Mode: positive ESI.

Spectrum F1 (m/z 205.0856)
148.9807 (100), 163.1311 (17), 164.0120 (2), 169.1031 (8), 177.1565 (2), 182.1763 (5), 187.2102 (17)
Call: Best ion formula, uncertain: C12H13O3+. A better scan would help confirm this. Much of the strong signal is not assigned to this ion. RT = 10.0 min

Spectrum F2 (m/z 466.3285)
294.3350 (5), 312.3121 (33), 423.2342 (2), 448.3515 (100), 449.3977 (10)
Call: The ion is C23H49NO6P+. A better scan would help confirm this. Much of the strong signal is not assigned to this ion. RT = 10.1 min

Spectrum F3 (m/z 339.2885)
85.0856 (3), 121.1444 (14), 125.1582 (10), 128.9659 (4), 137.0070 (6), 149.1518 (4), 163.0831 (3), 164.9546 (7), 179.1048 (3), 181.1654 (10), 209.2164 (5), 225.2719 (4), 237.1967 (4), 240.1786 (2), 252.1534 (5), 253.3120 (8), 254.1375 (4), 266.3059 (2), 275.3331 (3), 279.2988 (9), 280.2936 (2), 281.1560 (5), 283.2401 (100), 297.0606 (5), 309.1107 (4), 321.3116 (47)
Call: The ion is C21H39O3+. A better scan would help confirm this. RT = 10.1 min

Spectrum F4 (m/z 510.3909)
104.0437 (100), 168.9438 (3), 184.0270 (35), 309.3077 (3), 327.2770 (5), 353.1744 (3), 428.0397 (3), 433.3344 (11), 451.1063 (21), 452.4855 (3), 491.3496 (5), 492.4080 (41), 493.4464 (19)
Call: Best ion formula, uncertain: C26H57NO6P+. A better scan would help confirm this. Much of the strong signal is not assigned to this ion. RT = 10.1 min

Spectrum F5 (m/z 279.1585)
95.0850 (3), 109.1011 (3), 123.1172 (4, C9H15+ (loss of C7H8O4)), 137.1327 (3), 149.0231 (100, C8H5O3+ (loss of C8H18O)), 220.9714 (3), 261.2201 (4)
Call: Tentatively Dibutyl phthalate, CCCCOC(=O)c1ccccc1C(=O)OCCCC or a related isomer (C16H22O4, [M+H]+). Likely class: Benzene and substituted derivatives. RT = 10.1 min.
Ranked candidates for C16H22O4 [M+H]+: Dibutyl phthalate, CCCCOC(=O)c1ccccc1C(=O)OCCCC, p=0.51; Diisobutyl phthalate, CC(C)COC(=O)c1ccccc1C(=O)OCC(C)C, p=0.07; MEHP, CCCCC(CC)COC(=O)c1ccccc1C(=O)O, p=0.05; none of these, p=0.37

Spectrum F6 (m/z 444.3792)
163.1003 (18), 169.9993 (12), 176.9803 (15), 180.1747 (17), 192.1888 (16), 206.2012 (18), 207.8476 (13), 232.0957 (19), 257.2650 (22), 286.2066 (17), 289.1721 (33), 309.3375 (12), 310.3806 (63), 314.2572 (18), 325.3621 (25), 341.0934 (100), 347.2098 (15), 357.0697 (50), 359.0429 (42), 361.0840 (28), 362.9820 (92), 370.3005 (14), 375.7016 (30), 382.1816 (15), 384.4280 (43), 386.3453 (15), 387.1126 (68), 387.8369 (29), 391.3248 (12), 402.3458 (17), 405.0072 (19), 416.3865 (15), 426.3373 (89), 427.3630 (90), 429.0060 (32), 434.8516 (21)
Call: Likely siloxane background ion. A better scan would help confirm this. RT = 10.4 min

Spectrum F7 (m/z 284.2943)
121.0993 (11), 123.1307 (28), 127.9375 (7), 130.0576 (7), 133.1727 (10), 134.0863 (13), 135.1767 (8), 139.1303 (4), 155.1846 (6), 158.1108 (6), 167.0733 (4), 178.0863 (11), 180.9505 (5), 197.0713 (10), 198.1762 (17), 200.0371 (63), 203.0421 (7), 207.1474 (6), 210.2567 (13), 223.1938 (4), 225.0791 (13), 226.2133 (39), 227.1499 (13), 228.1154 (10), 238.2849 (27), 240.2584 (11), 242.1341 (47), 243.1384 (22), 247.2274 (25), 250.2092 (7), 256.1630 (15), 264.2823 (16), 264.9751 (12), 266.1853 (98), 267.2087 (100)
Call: Best ion formula, uncertain: C18H38NO+. RT = 10.5 min

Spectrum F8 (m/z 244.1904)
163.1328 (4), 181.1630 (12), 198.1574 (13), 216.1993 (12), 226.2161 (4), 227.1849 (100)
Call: The ion is C13H26NO3+. A better scan would help confirm this. Much of the strong signal is not assigned to this ion. RT = 10.5 min

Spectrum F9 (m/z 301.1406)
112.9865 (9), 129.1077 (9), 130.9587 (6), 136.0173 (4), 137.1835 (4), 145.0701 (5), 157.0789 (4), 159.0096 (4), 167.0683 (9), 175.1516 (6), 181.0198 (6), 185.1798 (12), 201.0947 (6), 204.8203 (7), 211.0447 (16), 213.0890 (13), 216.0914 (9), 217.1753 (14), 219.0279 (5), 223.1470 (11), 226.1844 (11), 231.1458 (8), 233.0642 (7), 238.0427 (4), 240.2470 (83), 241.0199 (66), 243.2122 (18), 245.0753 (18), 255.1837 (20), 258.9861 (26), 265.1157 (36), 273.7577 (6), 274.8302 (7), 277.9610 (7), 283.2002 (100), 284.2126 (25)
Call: Best ion formula, uncertain: C16H22NaO4+. Much of the strong signal is not assigned to this ion. RT = 10.6 min

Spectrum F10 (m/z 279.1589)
95.0854 (14, C7H11+ (loss of C9H12O4)), 109.1012 (6, C8H13+ (loss of C8H10O4)), 121.1014 (2), 123.1166 (7, C9H15+ (loss of C7H8O4)), 135.1165 (3), 137.1321 (4, C10H17+ (loss of C6H6O4)), 149.0233 (100, C8H5O3+ (loss of C8H18O)), 149.1329 (3), 157.8144 (2), 159.1175 (3), 173.1333 (3), 195.1384 (3), 204.0486 (2), 220.9707 (3), 256.7415 (2), 261.2193 (3)
Call: Tentatively Dibutyl phthalate, CCCCOC(=O)c1ccccc1C(=O)OCCCC or a related isomer (C16H22O4, [M+H]+). Likely class: Benzene and substituted derivatives. RT = 10.6 min.
Ranked candidates for C16H22O4 [M+H]+: Dibutyl phthalate, CCCCOC(=O)c1ccccc1C(=O)OCCCC, p=0.50; Diisobutyl phthalate, CC(C)COC(=O)c1ccccc1C(=O)OCC(C)C, p=0.07; MEHP, CCCCC(CC)COC(=O)c1ccccc1C(=O)O, p=0.05; none of these, p=0.38

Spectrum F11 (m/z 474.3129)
128.9537 (2), 306.1251 (13, C16H21NO3P+ (loss of C12H24)), 362.1879 (100, C20H29NO3P+ (loss of C8H16)), 418.2505 (31, C24H37NO3P+ (loss of C4H8)), 474.3189 (2)
Call: Best ion formula, uncertain: C28H45NO3P+. Likely class: Benzene and substituted derivatives. RT = 10.6 min.
Ranked candidates for C28H44NO3P [M+H]+: CC(C)(C)c1ccc(OP(N)(=O)Oc2ccc(C(C)(C)C)cc2C(C)(C)C)c(C(C)(C)C)c1 (in silico), p=0.18; none of these, p=0.82

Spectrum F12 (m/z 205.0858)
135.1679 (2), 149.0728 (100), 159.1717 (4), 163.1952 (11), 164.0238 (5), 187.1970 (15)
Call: Best ion formula, uncertain: C12H13O3+. A better scan would help confirm this. Much of the strong signal is not assigned to this ion. RT = 10.7 min

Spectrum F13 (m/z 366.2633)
142.1845 (2), 149.1657 (5), 156.1230 (9), 175.2148 (2), 198.1837 (3), 220.9277 (2), 223.1644 (2), 237.2397 (4), 241.9911 (4), 250.9640 (2), 254.2059 (5), 265.2510 (2), 274.3408 (4), 279.2178 (100, C17H29NO2+•), 281.2053 (3), 282.3149 (13), 285.1706 (4), 292.2997 (3), 306.3222 (12), 307.2203 (27), 307.8464 (3), 309.3389 (6), 310.3147 (5), 311.2329 (2), 320.2702 (11), 324.3470 (9), 325.3263 (10), 330.3372 (3), 333.0941 (2), 338.2927 (5), 348.2992 (30), 356.9784 (3)
Call: Best ion formula, uncertain: C21H36NO4+. RT = 11.0 min

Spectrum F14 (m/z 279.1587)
95.0851 (6, C7H11+ (loss of C9H12O4)), 109.1014 (4), 123.1171 (3), 149.0232 (100, C8H5O3+ (loss of C8H18O)), 262.1808 (3)
Call: Tentatively Dibutyl phthalate, CCCCOC(=O)c1ccccc1C(=O)OCCCC or a related isomer (C16H22O4, [M+H]+). Likely class: Benzene and substituted derivatives. RT = 11.0 min.
Ranked candidates for C16H22O4 [M+H]+: Dibutyl phthalate, CCCCOC(=O)c1ccccc1C(=O)OCCCC, p=0.51; Diisobutyl phthalate, CC(C)COC(=O)c1ccccc1C(=O)OCC(C)C, p=0.07; MEHP, CCCCC(CC)COC(=O)c1ccccc1C(=O)O, p=0.05; none of these, p=0.37

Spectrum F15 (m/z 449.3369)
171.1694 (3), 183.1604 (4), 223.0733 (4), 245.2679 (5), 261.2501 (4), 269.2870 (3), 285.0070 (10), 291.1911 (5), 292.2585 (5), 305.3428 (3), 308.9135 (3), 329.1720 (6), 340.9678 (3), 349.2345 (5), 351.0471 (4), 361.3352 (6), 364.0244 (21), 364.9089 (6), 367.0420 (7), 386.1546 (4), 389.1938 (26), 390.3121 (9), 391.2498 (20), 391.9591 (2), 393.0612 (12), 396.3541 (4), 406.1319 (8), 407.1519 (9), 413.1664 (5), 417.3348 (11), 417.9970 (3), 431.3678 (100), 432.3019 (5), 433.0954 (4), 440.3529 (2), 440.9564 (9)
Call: Best ion formula, uncertain: C26H45N2O4+. A better scan would help confirm this. Much of the strong signal is not assigned to this ion. RT = 11.2 min

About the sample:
Instrument: LTQ Velos ETD
Study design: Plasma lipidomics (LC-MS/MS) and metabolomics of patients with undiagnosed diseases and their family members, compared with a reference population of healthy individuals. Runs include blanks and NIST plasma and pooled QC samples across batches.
Method: LC-MS/MS lipidomics, positive mode
Run type: pooled QC
Project: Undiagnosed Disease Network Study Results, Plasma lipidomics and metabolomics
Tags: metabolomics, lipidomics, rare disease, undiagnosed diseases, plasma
